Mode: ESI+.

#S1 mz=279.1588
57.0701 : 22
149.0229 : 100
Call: [M+H]+ of C16H22O4; a weak lead is Dibutyl phthalate, CCCCOC(=O)c1ccccc1C(=O)OCCCC or something close to it. Likely class: Benzene and substituted derivatives. (p = 0.55).
Peak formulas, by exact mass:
  57.0701 = C4H9+
  149.0229 = C8H5O3+ loss of C8H18O
Possible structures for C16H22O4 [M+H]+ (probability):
  Dibutyl phthalate, CCCCOC(=O)c1ccccc1C(=O)OCCCC: 55%
  Diisobutyl phthalate, CC(C)COC(=O)c1ccccc1C(=O)OCC(C)C: 11%
  not listed: 34%

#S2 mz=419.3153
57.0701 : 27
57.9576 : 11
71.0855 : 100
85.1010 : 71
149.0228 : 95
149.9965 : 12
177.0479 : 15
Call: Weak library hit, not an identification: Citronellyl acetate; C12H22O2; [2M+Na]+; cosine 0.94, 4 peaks. Candidate ion formulas, none certain: C26H43O4+ (76% of fragment height). Top candidate: [M+H]+ of C26H42O4. Assuming C26H43O4+: fragment formulas: 149.0228 C8H5O3+, 85.1010 C6H13+, 71.0855 C5H11+, 57.0701 C4H9+.

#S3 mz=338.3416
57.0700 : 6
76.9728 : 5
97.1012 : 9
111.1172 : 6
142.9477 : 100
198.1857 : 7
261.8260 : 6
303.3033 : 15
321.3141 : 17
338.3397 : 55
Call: Tentative composition C22H44NO+. Much of the strong signal is not assigned to this ion.

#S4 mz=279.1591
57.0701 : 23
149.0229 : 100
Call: [M+H]+ of C16H22O4; a weak lead is Dibutyl phthalate, CCCCOC(=O)c1ccccc1C(=O)OCCCC or something close to it. Likely class: Benzene and substituted derivatives. (p = 0.55).
Peak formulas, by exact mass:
  57.0701 = C4H9+
  149.0229 = C8H5O3+ loss of C8H18O
Possible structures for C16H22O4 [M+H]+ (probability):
  Dibutyl phthalate, CCCCOC(=O)c1ccccc1C(=O)OCCCC: 55%
  Diisobutyl phthalate, CC(C)COC(=O)c1ccccc1C(=O)OCC(C)C: 11%
  not listed: 34%

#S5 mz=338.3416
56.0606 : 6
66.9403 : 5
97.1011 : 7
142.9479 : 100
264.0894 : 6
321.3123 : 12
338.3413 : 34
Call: Tentative composition C22H44NO+. Much of the strong signal is not assigned to this ion.

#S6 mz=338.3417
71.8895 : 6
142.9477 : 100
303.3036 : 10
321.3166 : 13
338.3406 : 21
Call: Tentative composition C22H44NO+. Much of the strong signal is not assigned to this ion.

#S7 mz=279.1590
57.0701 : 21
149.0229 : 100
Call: [M+H]+ of C16H22O4; a weak lead is Dibutyl phthalate, CCCCOC(=O)c1ccccc1C(=O)OCCCC or something close to it. Likely class: Benzene and substituted derivatives. (p = 0.55).
Peak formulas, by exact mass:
  57.0701 = C4H9+
  149.0229 = C8H5O3+ loss of C8H18O
Possible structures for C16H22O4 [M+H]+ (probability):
  Dibutyl phthalate, CCCCOC(=O)c1ccccc1C(=O)OCCCC: 55%
  Diisobutyl phthalate, CC(C)COC(=O)c1ccccc1C(=O)OCC(C)C: 11%
  not listed: 34%

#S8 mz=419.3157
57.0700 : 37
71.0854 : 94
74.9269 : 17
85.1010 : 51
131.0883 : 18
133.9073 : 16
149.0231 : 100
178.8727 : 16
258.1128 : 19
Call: Candidate ion formulas, none certain: C26H43O4+ (61% of fragment height). Top candidate: [M+H]+ of C26H42O4. Assuming C26H43O4+: assigned ions: 149.0231 C8H5O3+, 85.1010 C6H13+, 71.0854 C5H11+, 57.0700 C4H9+.

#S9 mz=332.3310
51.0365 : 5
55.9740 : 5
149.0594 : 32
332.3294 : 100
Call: Tentative composition C23H42N+.

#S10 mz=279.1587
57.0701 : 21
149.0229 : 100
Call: [M+H]+ of C16H22O4; a weak lead is Dibutyl phthalate, CCCCOC(=O)c1ccccc1C(=O)OCCCC or something close to it. Likely class: Benzene and substituted derivatives. (p = 0.55).
Peak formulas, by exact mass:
  57.0701 = C4H9+
  149.0229 = C8H5O3+ loss of C8H18O
Possible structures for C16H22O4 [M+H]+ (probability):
  Dibutyl phthalate, CCCCOC(=O)c1ccccc1C(=O)OCCCC: 55%
  Diisobutyl phthalate, CC(C)COC(=O)c1ccccc1C(=O)OCC(C)C: 11%
  not listed: 34%

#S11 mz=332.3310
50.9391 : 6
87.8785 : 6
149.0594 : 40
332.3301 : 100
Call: Tentative composition C23H42N+.

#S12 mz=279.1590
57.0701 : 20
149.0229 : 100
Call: [M+H]+ of C16H22O4; a weak lead is Dibutyl phthalate, CCCCOC(=O)c1ccccc1C(=O)OCCCC or something close to it. Likely class: Benzene and substituted derivatives. (p = 0.55).
Peak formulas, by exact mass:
  57.0701 = C4H9+
  149.0229 = C8H5O3+ loss of C8H18O
Possible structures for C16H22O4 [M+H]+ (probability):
  Dibutyl phthalate, CCCCOC(=O)c1ccccc1C(=O)OCCCC: 55%
  Diisobutyl phthalate, CC(C)COC(=O)c1ccccc1C(=O)OCC(C)C: 11%
  not listed: 34%

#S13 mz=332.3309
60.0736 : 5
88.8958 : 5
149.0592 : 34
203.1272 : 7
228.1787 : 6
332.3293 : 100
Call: Tentative composition C23H42N+.

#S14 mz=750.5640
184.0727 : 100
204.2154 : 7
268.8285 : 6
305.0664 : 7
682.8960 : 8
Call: Probably PS O-34:0, C40H80NO9P, as [M+H]+. (p = 0.81).
Peak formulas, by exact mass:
  184.0727 = C5H15NO4P+

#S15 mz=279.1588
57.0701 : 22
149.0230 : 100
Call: [M+H]+ of C16H22O4; a weak lead is Dibutyl phthalate, CCCCOC(=O)c1ccccc1C(=O)OCCCC or something close to it. Likely class: Benzene and substituted derivatives. (p = 0.52).
Peak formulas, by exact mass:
  57.0701 = C4H9+
  149.0230 = C8H5O3+ loss of C8H18O
Possible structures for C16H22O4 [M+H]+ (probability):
  Dibutyl phthalate, CCCCOC(=O)c1ccccc1C(=O)OCCCC: 52%
  Diisobutyl phthalate, CC(C)COC(=O)c1ccccc1C(=O)OCC(C)C: 12%
  not listed: 36%

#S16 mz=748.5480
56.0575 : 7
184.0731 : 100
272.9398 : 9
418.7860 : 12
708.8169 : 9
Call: Probably PS O-34:1, C40H78NO9P, as [M+H]+. (p = 0.81).
Peak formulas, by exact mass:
  184.0731 = C5H15NO4P+

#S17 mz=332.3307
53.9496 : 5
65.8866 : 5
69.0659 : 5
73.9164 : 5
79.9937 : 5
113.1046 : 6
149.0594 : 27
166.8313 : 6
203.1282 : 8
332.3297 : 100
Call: Tentative composition C23H42N+.

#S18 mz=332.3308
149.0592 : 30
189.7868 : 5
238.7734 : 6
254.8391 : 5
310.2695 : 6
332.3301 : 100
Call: Tentative composition C23H42N+.

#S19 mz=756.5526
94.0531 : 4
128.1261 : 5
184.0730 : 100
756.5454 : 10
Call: Likely formula C42H78NO8P ([M+H]+, ion C42H79NO8P+). Likely class: Glycerophospholipids. (p = 0.90).
Peak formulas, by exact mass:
  184.0730 = C5H15NO4P+
  756.5454 = precursor

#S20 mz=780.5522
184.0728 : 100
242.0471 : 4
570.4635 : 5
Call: Likely formula C44H78NO8P ([M+H]+, ion C44H79NO8P+). Likely class: Glycerophospholipids. (p = 0.89).
Peak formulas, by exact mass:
  184.0728 = C5H15NO4P+
  570.4635 = C33H65NO4P+

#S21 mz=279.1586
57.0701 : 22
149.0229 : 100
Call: [M+H]+ of C16H22O4; a weak lead is Dibutyl phthalate, CCCCOC(=O)c1ccccc1C(=O)OCCCC or something close to it. Likely class: Benzene and substituted derivatives. (p = 0.52).
Peak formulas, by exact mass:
  57.0701 = C4H9+
  149.0229 = C8H5O3+ loss of C8H18O
Possible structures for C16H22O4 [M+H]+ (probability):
  Dibutyl phthalate, CCCCOC(=O)c1ccccc1C(=O)OCCCC: 52%
  Diisobutyl phthalate, CC(C)COC(=O)c1ccccc1C(=O)OCC(C)C: 15%
  not listed: 33%

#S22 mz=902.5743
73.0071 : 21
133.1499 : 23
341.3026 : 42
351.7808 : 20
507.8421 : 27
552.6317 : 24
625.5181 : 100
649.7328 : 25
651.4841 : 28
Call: Tentative composition C47H85NO13P+. (p = 0.82).
Peak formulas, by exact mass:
  341.3026 = C21H41O3+
  625.5181 = C41H69O4+

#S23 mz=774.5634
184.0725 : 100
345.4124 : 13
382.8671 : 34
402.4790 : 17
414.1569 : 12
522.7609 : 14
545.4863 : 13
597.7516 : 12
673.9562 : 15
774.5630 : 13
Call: Probably PC 34:2;O, C42H80NO9P, as [M+H]+.

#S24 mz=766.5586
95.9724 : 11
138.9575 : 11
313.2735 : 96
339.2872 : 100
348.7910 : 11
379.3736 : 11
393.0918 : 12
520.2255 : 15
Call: Likely formula C40H77O10P ([M+NH4]+, ion C40H81NO10P+). Likely class: Glycerophospholipids. (p = 0.70).
Peak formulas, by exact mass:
  313.2735 = C19H37O3+
  339.2872 = C21H39O3+

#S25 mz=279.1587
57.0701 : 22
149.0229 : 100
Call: [M+H]+ of C16H22O4; a weak lead is Dibutyl phthalate, CCCCOC(=O)c1ccccc1C(=O)OCCCC or something close to it. Likely class: Benzene and substituted derivatives. (p = 0.52).
Peak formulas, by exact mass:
  57.0701 = C4H9+
  149.0229 = C8H5O3+ loss of C8H18O
Possible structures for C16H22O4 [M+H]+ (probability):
  Dibutyl phthalate, CCCCOC(=O)c1ccccc1C(=O)OCCCC: 52%
  Diisobutyl phthalate, CC(C)COC(=O)c1ccccc1C(=O)OCC(C)C: 12%
  not listed: 36%

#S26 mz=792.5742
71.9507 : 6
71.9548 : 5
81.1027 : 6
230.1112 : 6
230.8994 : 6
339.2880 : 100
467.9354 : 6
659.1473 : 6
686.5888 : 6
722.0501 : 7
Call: Likely formula C42H79O10P ([M+NH4]+, ion C42H83NO10P+). Likely class: Glycerophospholipids. (p = 0.85).
Peak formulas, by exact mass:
  339.2880 = C21H39O3+
  686.5888 = C40H80NO7+ loss of C2H3O3P

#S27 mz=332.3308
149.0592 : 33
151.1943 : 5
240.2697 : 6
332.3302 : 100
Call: Tentative composition C23H42N+.

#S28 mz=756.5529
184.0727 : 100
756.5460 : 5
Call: Likely formula C42H78NO8P ([M+H]+, ion C42H79NO8P+). Likely class: Glycerophospholipids. (p = 0.92).
Peak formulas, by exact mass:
  184.0727 = C5H15NO4P+
  756.5460 = precursor

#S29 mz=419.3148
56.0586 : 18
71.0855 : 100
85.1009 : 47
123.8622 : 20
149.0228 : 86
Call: [M+H]+ of C26H42O4; a weak lead is Maxacalcitol, C=C1C(=CC=C2CCCC3(C)C2CCC3C(C)OCCC(C)(C)O)CC(O)CC1O or something close to it. Likely class: Benzene and substituted derivatives. (p = 0.61).
Peak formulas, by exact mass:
  71.0855 = C5H11+
  85.1009 = C6H13+
  149.0228 = C8H5O3+
Possible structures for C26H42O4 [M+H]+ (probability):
  Maxacalcitol, C=C1C(=CC=C2CCCC3(C)C2CCC3C(C)OCCC(C)(C)O)CC(O)CC1O: 50%
  Diisononyl phthalate, CC(C)CCCCCCOC(=O)c1ccccc1C(=O)OCCCCCCC(C)C: 9%
  not listed: 41%

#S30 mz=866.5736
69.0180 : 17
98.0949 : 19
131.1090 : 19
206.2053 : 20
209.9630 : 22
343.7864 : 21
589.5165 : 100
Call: Tentative composition C44H85NO13P+. (p = 0.72).
Peak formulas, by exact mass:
  209.9630 = C4H2O10+•
  589.5165 = C38H69O4+

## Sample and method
Organism: Homo sapiens
MS platform: Thermo Q Exactive Orbitrap
Sample metadata: genotype: THEM6 overexpression; extract: butanol-methanol 1:1; strain: CWR22res; material: prostate cancer cells; chromatography: Reversed phase; Acquity CSH C18 (100 x 2.1mm, 1.7um); condition: CWR22res_T6_OE
Title: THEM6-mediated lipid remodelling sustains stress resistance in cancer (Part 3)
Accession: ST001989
